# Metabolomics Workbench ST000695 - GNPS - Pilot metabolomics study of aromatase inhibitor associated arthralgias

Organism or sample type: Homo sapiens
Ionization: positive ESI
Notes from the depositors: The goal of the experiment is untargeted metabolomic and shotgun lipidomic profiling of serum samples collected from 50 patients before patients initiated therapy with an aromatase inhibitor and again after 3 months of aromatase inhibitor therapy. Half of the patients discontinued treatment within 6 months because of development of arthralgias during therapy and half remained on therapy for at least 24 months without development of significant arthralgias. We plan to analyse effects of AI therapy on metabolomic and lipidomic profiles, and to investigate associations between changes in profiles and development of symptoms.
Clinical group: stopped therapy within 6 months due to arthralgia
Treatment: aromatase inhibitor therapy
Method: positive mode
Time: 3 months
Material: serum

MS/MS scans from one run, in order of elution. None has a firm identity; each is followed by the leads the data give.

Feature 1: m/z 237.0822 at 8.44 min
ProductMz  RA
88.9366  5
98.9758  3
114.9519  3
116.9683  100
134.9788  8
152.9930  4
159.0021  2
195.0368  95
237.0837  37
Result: Reads as calcium adduct ion (CaC8H21O3S+). Estimated probability 0.93.

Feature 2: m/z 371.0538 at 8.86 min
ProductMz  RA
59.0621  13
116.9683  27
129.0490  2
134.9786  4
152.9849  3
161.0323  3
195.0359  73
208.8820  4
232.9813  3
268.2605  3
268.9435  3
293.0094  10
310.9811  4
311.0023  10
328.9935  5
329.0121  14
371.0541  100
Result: Likely metal adduct ion. This scan alone may not settle the call. Estimated probability 0.76.

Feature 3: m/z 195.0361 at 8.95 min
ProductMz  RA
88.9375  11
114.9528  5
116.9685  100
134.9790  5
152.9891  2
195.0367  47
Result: Likely inorganic or metal-containing ion. Estimated probability 0.80.

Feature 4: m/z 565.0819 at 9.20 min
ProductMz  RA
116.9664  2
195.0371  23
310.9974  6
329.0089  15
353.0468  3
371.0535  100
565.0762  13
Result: Candidate ion formulas, none certain: C16H27N2O16P2+ 0.32. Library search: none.

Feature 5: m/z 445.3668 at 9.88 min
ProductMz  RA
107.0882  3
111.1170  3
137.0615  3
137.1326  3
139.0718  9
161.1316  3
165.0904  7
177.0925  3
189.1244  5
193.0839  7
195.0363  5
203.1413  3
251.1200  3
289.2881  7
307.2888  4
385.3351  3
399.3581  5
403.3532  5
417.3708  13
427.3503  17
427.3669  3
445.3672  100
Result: Tentative composition C29H49O3+.

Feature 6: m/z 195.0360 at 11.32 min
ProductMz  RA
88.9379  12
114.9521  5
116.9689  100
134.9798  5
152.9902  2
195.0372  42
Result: Likely inorganic or metal-containing ion. Estimated probability 0.80.

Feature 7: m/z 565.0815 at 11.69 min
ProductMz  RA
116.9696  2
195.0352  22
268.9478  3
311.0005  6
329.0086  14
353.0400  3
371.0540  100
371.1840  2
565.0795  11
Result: Candidate ion formulas, none certain: C16H27N2O16P2+ 0.25. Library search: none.
